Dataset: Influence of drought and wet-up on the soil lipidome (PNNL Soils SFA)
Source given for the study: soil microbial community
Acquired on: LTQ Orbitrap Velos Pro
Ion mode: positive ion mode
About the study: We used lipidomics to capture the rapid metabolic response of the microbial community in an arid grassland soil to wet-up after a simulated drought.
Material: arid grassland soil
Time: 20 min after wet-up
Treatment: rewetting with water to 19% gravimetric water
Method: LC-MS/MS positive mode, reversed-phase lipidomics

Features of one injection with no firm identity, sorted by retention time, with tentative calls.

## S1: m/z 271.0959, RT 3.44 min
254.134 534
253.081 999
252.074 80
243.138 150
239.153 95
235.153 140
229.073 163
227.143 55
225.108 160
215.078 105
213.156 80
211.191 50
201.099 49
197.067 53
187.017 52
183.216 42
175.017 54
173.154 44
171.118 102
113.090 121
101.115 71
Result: Best ion formula, uncertain: C16H15O4+. Much of the strong signal is not assigned to this ion.

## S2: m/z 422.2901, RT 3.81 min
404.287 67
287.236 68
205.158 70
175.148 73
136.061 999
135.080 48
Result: Low-mass fragments fit 136.061 C5H6N5+. Often a marker: 136.061 (protonated adenine); isomers are possible. Formula candidates: C25H36N5O+ 0.24. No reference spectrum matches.

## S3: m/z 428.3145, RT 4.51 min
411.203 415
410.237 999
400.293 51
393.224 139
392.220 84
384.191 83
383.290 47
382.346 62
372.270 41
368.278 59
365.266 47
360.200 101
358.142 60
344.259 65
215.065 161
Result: Best ion formula, uncertain: C27H42NO3+. A better scan would help confirm this. Much of the strong signal is not assigned to this ion.

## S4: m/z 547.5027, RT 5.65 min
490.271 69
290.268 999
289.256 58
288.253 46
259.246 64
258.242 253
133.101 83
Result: Formula candidates: C31H67N2O5+ 0.65. If right, neutral C31H63NO5, [M+NH4]+. Under C31H67N2O5+: fragment formulas: 290.268 C16H36NO3+, 288.253 C16H34NO3+, 258.242 C15H32NO2+, 133.101 C10H13+. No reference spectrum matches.

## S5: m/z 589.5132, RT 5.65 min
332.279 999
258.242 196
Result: Formula candidates: C33H69N2O6+ 0.83. Under C33H69N2O6+: fragments: 332.279 C18H38NO4+, 258.242 C15H32NO2+. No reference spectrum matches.

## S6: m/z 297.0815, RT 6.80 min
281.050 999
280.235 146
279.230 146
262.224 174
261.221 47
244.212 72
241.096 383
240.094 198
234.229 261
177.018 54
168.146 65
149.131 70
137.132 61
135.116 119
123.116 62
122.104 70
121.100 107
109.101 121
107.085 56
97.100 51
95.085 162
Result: Low-mass fragments fit 95.085 C7H11+. No confident formula. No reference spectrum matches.

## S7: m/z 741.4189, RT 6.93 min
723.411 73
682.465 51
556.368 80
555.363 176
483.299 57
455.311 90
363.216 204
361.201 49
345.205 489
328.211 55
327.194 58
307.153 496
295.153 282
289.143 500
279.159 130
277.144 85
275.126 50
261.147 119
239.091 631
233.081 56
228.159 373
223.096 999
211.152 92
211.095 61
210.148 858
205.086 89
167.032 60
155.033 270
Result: Low-mass fragments fit 155.033 C7H7O4+. Formula candidates: C43H57N4O7+ 0.13. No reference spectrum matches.

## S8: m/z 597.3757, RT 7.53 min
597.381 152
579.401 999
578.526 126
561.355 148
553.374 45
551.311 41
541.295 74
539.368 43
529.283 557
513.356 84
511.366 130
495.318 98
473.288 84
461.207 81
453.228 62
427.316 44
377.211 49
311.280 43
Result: Composition C36H53O7+; not identified further. A better scan would help confirm this. Much of the strong signal is not assigned to this ion.

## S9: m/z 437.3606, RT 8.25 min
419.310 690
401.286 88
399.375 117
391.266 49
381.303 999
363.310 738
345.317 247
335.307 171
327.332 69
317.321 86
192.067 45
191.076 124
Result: Best ion formula, uncertain: C27H49O4+. Another ion of the same compound would help confirm this. Much of the strong signal is not assigned to this ion.

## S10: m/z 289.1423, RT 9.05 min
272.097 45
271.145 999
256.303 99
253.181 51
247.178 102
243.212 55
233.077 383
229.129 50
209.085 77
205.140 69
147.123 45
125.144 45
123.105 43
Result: Composition C17H21O4+; not identified further. A better scan would help confirm this. Much of the strong signal is not assigned to this ion.

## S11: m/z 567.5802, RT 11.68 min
535.279 495
284.294 999 C18H38NO+
Result: Best ion formula, uncertain: C36H75N2O2+. Confidence 0.85.

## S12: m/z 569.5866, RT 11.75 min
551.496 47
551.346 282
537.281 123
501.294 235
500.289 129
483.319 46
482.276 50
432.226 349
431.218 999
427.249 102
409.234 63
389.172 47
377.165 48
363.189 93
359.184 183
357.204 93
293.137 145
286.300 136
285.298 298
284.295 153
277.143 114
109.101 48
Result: Best ion formula, uncertain: C36H75N2O2+. The selected precursor is its M+2 isotope peak.

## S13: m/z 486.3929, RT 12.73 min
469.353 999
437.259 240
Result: Best ion formula, uncertain: C31H52NO3+. A better scan would help confirm this.

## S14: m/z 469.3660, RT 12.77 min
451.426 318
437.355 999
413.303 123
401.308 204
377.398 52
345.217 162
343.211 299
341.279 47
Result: Best ion formula, uncertain: C31H49O3+. Another ion of the same compound would help confirm this. Much of the strong signal is not assigned to this ion.

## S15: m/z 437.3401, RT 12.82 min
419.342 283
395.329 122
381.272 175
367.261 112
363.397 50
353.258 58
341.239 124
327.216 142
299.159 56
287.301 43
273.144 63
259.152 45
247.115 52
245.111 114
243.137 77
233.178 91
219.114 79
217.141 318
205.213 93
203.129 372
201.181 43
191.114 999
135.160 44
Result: Composition C30H45O2+; not identified further. A better scan would help confirm this. Much of the strong signal is not assigned to this ion.
